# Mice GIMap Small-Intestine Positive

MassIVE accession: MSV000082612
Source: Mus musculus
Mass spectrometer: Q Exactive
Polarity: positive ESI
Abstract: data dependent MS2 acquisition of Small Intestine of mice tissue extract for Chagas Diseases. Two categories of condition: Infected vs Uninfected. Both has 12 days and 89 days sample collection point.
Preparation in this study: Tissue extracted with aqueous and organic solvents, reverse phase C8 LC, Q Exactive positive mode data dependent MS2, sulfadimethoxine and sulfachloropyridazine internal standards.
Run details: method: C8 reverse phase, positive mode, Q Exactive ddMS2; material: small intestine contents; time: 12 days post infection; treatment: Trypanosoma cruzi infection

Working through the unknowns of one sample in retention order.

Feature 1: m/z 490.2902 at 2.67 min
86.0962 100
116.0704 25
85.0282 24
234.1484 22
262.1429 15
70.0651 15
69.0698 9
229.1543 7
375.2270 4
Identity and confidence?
Likely formula C26H39N3O6 ([M+H]+, ion C26H40N3O6+). Class: Carboxylic acids and derivatives. Estimated probability 0.85.
Assigned peaks: 69.0698: C5H9+; 70.0651: C4H8N+; 85.0282: C4H5O2+; 86.0962: C5H12N+; 116.0704: C5H10NO2+; 229.1543: C11H21N2O3+; 234.1484: C14H20NO2+; 262.1429: C15H20NO3+

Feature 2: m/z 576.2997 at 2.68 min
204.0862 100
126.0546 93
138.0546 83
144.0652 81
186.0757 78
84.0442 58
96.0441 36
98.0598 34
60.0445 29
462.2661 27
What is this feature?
Best ion formula, uncertain: C27H46NO12+. Estimated probability 0.75.
Assigned peaks: 60.0445: C2H6NO+; 84.0442: C4H6NO+; 96.0441: C5H6NO+; 98.0598: C5H8NO+; 126.0546: C6H8NO2+; 138.0546: C7H8NO2+; 144.0652: C6H10NO3+; 186.0757: C8H12NO4+; 204.0862: C8H14NO5+

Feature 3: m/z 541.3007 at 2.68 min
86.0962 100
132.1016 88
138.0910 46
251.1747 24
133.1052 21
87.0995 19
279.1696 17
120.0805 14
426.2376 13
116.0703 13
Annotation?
Best ion formula, uncertain: C29H41N4O6+. A better scan would help confirm this. Estimated probability 0.73.
Assigned peaks: 86.0962: C5H12N+; 116.0703: C5H10NO2+; 120.0805: C8H10N+; 132.1016: C6H14NO2+; 138.0910: C8H12NO+; 251.1747: C14H23N2O2+; 279.1696: C15H23N2O3+; 426.2376: C24H32N3O4+ loss of C5H9NO2

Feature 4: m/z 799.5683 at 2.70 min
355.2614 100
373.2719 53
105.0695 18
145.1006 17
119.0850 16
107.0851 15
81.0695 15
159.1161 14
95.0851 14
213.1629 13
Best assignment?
Small ions: 159.1161 C12H15+, 145.1006 C11H13+, 119.0850 C9H11+, 107.0851 C8H11+, 105.0695 C8H9+, 95.0851 C7H11+, 81.0695 C6H9+.

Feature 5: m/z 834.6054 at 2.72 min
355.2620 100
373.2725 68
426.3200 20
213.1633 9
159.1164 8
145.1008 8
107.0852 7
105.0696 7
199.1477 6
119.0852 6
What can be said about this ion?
[2M+NH4]+ of C24H40O5; best candidate, uncertain: cholic acid, CC(CCC(=O)O)C1CCC2C3C(O)CC4CC(O)CCC4(C)C3CC(O)C12C. Class: Steroids and steroid derivatives. Another ion of the same compound would help confirm this. Estimated probability 0.51.
Assigned peaks: 105.0696: C8H9+; 107.0852: C8H11+; 119.0852: C9H11+; 145.1008: C11H13+; 159.1164: C12H15+; 199.1477: C15H19+; 213.1633: C16H21+; 355.2620: C24H35O2+; 373.2725: C24H37O3+; 426.3200: C24H44NO5+

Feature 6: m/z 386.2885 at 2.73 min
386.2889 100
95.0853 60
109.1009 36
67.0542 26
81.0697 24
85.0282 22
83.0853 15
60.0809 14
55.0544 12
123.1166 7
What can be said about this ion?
Ion formula C21H40NO5+; adduct and structure open. Class: Fatty Acyls. Estimated probability 1.00.
Assigned peaks: 55.0544: C4H7+; 60.0809: C3H10N+; 67.0542: C5H7+; 81.0697: C6H9+; 83.0853: C6H11+; 85.0282: C4H5O2+; 95.0853: C7H11+; 109.1009: C8H13+; 123.1166: C9H15+; 386.2889: C21H40NO5+ (precursor)

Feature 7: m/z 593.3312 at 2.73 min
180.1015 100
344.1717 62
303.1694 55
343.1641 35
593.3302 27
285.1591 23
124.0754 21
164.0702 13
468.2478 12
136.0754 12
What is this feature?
[M+H]+ of C33H44N4O6; best candidate, uncertain: Urobilinogen, CCC1=C(C)C(Cc2[nH]c(Cc3[nH]c(CC4NC(=O)C(C)=C4CC)c(C)c3CCC(=O)O)c(CCC(=O)O)c2C)NC1=O. Class: Tetrapyrroles and derivatives. Estimated probability 0.69.
Possible structures for C33H44N4O6 [M+H]+ (probability): Urobilinogen, CCC1=C(C)C(Cc2[nH]c(Cc3[nH]c(CC4NC(=O)C(C)=C4CC)c(C)c3CCC(=O)O)c(CCC(=O)O)c2C)NC1=O (69%); CCC1=C(C)C(Cc2[nH]c(Cc3[nH]c(CC4NC(=O)C(CC)=C4C)c(C)c3CCC(=O)O)c(CCC(=O)O)c2C)NC1=O (6%); something else (25%)
Assigned peaks: 124.0754: C7H10NO+; 136.0754: C8H10NO+; 164.0702: C9H10NO2+; 180.1015: C10H14NO2+; 285.1591: C17H21N2O2+; 303.1694: C17H23N2O3+; 343.1641: C19H23N2O4+; 344.1717: C19H24N2O4+•; 468.2478: C26H34N3O5+ loss of C7H11NO; 593.3302: C33H45N4O6+ (precursor)

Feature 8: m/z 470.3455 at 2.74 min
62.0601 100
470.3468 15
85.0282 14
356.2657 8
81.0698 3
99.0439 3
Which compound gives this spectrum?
A weak lead: CAR 19:2;O2, C26H47NO6, [M+H]+. A better scan would help confirm this. Estimated probability 0.60.
Assigned peaks: 62.0601: C2H8NO+; 85.0282: C4H5O2+; 470.3468: C26H48NO6+ (precursor)
